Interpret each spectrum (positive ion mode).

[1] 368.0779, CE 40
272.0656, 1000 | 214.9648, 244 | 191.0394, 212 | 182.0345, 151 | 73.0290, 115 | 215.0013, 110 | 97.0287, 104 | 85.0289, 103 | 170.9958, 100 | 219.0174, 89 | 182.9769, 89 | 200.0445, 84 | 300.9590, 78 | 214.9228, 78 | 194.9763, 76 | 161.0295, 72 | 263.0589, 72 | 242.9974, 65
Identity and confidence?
By mass alone: 97.0287 C5H5O2+, 85.0289 C4H5O2+, 73.0290 C3H5O2+. RT 122 s.

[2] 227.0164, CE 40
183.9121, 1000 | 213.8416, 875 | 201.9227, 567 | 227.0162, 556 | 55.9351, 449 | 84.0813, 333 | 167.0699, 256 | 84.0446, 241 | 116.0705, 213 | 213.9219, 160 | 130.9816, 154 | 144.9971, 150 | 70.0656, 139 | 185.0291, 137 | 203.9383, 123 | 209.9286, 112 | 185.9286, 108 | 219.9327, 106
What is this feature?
No annotation. The spectrum may be mixed. RT 123 s.

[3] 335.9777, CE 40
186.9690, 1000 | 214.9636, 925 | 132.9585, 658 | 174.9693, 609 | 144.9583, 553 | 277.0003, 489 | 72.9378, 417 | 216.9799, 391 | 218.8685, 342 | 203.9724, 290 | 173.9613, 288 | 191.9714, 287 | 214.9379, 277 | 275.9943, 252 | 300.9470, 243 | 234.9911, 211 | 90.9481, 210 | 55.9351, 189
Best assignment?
Reads as inorganic or metal-containing ion. RT 123 s.

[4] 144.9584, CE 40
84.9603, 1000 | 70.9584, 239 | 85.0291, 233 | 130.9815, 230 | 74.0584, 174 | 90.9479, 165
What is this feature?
Reads as inorganic or metal-containing ion. The spectrum may be mixed. RT 123 s.

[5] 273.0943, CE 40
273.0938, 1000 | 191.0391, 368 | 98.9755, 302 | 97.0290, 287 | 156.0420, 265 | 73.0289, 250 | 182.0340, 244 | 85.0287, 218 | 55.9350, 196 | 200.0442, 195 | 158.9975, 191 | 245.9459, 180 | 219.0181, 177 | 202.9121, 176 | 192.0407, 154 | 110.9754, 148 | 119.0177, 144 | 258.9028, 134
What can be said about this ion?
By mass alone: 97.0290 C5H5O2+, 85.0287 C4H5O2+, 73.0289 C3H5O2+. The spectrum may be mixed. RT 123 s.

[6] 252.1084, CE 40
136.0618, 1000 (C5H6N5+) | 84.0449, 554 (C4H6NO+) | 216.2091, 302 | 122.0272, 300 | 85.0481, 283 | 104.1070, 173 | 90.0918, 155 | 130.0502, 155 (C5H8NO3+) | 123.0305, 149 | 131.0533, 143 | 235.0468, 107 | 55.9352, 87 | 189.0415, 83 (C8H5N4O2+) | 205.9790, 83 | 210.0981, 80 | 85.0290, 72 (C4H5O2+) | 124.0229, 66 | 161.9880, 65
Annotation?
Best ion formula, uncertain: C10H14N5O3+. This scan alone may not settle the call. The spectrum may be mixed. RT 124 s.
Candidates for C10H13N5O3 [M+H]+, with the chance of each: cordycepin, Nc1ncnc2c1ncn2C1OC(CO)CC1O (0.08) | Oxetanocin A, Nc1ncnc2c1ncn2C1OC(CO)C1CO (0.04) | other (0.88)

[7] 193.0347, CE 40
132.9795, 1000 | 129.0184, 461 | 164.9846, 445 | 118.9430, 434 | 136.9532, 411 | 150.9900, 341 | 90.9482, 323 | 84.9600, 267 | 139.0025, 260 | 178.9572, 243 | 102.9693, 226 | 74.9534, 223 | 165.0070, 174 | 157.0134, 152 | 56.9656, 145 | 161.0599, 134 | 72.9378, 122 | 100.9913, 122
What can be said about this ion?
The ion is C6H9O7+. Some main peaks are unassigned, so the spectrum may be mixed. The spectrum may be mixed. RT 124 s.

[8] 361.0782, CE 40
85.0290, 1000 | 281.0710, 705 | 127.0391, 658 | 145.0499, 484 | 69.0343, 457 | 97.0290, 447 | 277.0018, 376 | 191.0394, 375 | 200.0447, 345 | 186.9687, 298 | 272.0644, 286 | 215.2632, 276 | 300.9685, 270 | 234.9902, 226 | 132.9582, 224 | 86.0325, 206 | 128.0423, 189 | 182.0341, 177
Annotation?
By mass alone: 97.0290 C5H5O2+, 85.0290 C4H5O2+, 69.0343 C4H5O+. The spectrum may be mixed. RT 124 s.

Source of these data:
Organism: Triticum aestivum
MS platform: Thermo Q Exactive HF-X Orbitrap
Method: positive polarity, C18
Extract: 80% methanol
Material: grain
Strain: Zhengmai 7698
This injection: chromatography: Reversed phase; Thermo Hypersil GOLD C18 (100 x 2.1mm, 1.9um); cultivar: ZM7698
Data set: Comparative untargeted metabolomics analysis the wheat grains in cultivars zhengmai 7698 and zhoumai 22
